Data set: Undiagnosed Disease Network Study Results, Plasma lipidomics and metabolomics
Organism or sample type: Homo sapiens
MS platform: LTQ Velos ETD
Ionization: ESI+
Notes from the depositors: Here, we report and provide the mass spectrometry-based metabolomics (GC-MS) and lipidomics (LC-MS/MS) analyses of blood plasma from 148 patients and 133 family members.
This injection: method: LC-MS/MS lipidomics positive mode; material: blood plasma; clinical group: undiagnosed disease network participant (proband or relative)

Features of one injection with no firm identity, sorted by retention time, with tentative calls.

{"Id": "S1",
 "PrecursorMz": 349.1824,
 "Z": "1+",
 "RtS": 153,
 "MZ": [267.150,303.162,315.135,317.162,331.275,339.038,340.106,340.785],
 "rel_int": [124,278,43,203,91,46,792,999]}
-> Ion formula probably C14H30NaO8+. This ion alone may not settle the call.

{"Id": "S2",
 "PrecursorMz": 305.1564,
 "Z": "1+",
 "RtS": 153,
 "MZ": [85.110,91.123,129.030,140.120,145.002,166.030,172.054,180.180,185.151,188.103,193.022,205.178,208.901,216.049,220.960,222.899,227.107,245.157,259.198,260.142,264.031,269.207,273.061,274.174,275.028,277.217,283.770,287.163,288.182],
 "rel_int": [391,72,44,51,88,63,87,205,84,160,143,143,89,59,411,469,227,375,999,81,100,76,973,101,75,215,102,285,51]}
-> The ion is C12H26NaO7+. This ion alone may not settle the call.

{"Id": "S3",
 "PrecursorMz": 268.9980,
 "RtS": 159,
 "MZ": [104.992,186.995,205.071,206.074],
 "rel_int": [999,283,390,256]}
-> Ion formula probably C10H7Cl2N4O+. A better scan would help confirm this. Much of the strong signal is not assigned to this ion.

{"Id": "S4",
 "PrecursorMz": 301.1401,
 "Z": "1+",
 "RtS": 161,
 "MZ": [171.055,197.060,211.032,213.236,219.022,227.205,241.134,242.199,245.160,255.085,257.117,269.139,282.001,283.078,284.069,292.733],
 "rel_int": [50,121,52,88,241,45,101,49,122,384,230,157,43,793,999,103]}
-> Ion formula probably C16H22NaO4+. A better scan would help confirm this.

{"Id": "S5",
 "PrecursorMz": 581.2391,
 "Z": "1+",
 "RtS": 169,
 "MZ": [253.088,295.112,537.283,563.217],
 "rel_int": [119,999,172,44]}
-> Ion formula probably C33H33N4O6+. A better scan would help confirm this.

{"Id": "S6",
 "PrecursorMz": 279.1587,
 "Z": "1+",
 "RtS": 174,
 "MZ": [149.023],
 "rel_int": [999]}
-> C16H23O4+; most likely C16H22O4 as [M+H]+. No structure assigned. Likely class: Benzene and substituted derivatives. Confidence 0.97.
Structure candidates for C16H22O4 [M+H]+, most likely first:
- Dibutyl phthalate, CCCCOC(=O)c1ccccc1C(=O)OCCCC, p=0.30
- Diisobutyl phthalate, CC(C)COC(=O)c1ccccc1C(=O)OCC(C)C, p=0.11
- MEHP, CCCCC(CC)COC(=O)c1ccccc1C(=O)O, p=0.07
- Octyl hydrogen phthalate, CCCCCCCCOC(=O)c1ccccc1C(=O)O, p=0.05
- other, p=0.47
Peak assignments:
- 149.023 C8H5O3+

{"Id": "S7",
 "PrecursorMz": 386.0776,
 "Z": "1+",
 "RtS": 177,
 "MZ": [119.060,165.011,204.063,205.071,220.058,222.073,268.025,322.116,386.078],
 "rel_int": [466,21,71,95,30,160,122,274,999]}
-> Likely Cc1c(OCC(F)(F)F)ccnc1CS(=O)(=O)c1nc2ccccc2[nH]1 (C16H14F3N3O3S, [M+H]+). Likely class: Benzimidazoles. Confidence 0.86.
Structure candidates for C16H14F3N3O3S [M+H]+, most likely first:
- Cc1c(OCC(F)(F)F)ccnc1CS(=O)(=O)c1nc2ccccc2[nH]1, p=0.86
- Cc1c(OCC(F)(F)F)cc[n+]([O-])c1CS(=O)c1nc2ccccc2[nH]1, p=0.06
- other, p=0.08
Peak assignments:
- 386.078 C16H15F3N3O3S+ precursor
- 322.116 C16H15F3N3O+ (O2S lost)
- 268.025 C9H9F3NO3S+ (piece *S(=O)(=O)Cc1nccc(OCC(F)(F)F)c1C)
- 205.071 C9H10F3NO+•
- 204.063 C9H9F3NO+ (piece *Cc1nccc(OCC(F)(F)F)c1C)
- 165.011 C7H5N2OS+
- 119.060 C7H7N2+ (piece *c1nc2ccccc2[nH]1)

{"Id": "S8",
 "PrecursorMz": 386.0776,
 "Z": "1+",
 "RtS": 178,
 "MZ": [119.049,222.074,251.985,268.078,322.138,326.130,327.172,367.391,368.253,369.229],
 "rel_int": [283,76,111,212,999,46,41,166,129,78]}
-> The ion is C16H15F3N3O3S+. A better scan would help confirm this.

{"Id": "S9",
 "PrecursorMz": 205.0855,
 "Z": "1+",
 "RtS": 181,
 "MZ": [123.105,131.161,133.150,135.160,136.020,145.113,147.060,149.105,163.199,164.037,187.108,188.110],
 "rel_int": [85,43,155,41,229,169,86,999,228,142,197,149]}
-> Ion formula probably C12H13O3+. A better scan would help confirm this. Much of the strong signal is not assigned to this ion.

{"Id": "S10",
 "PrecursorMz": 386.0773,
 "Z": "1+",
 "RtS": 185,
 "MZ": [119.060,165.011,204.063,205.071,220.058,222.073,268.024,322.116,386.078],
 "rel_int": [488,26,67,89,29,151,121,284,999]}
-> Likely Cc1c(OCC(F)(F)F)ccnc1CS(=O)(=O)c1nc2ccccc2[nH]1 (C16H14F3N3O3S, [M+H]+). Likely class: Benzimidazoles. Confidence 0.86.
Structure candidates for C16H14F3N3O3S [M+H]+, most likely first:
- Cc1c(OCC(F)(F)F)ccnc1CS(=O)(=O)c1nc2ccccc2[nH]1, p=0.86
- Cc1c(OCC(F)(F)F)cc[n+]([O-])c1CS(=O)c1nc2ccccc2[nH]1, p=0.06
- other, p=0.08
Peak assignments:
- 386.078 C16H15F3N3O3S+ precursor
- 322.116 C16H15F3N3O+ (O2S lost)
- 268.024 C9H9F3NO3S+ (piece *S(=O)(=O)Cc1nccc(OCC(F)(F)F)c1C)
- 205.071 C9H10F3NO+•
- 204.063 C9H9F3NO+ (piece *Cc1nccc(OCC(F)(F)F)c1C)
- 165.011 C7H5N2OS+
- 119.060 C7H7N2+ (piece *c1nc2ccccc2[nH]1)

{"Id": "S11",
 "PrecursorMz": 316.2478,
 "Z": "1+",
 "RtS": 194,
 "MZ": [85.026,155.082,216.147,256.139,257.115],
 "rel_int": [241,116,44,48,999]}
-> The ion is C17H34NO4+. A better scan would help confirm this. Much of the strong signal is not assigned to this ion.

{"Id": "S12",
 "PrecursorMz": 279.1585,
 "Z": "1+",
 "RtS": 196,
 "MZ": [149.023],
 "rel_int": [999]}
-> C16H23O4+; most likely C16H22O4 as [M+H]+. No structure assigned. Likely class: Benzene and substituted derivatives. Confidence 0.77.
Structure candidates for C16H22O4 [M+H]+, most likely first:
- Dibutyl phthalate, CCCCOC(=O)c1ccccc1C(=O)OCCCC, p=0.27
- Octyl hydrogen phthalate, CCCCCCCCOC(=O)c1ccccc1C(=O)O, p=0.04
- Diisobutyl phthalate, CC(C)COC(=O)c1ccccc1C(=O)OCC(C)C, p=0.04
- other, p=0.65
Peak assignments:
- 149.023 C8H5O3+

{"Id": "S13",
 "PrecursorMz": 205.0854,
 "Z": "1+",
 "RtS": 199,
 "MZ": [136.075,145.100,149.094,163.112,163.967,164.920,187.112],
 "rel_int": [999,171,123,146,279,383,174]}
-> Ion formula probably C12H13O3+. A better scan would help confirm this.

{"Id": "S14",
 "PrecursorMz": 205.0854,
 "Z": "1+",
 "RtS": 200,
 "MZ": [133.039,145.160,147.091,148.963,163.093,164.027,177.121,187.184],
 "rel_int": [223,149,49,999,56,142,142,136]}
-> Ion formula probably C12H13O3+. A better scan would help confirm this. Much of the strong signal is not assigned to this ion.

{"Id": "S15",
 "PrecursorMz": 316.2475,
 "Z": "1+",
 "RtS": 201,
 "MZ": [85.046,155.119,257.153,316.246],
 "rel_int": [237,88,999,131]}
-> The ion is C17H34NO4+. A better scan would help confirm this. Much of the strong signal is not assigned to this ion.

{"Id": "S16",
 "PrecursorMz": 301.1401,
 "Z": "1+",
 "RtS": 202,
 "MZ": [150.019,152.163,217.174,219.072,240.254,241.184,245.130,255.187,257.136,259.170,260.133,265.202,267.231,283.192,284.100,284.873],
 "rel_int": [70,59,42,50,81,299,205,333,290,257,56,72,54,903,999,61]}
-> The ion is C16H22NaO4+. This ion alone may not settle the call.
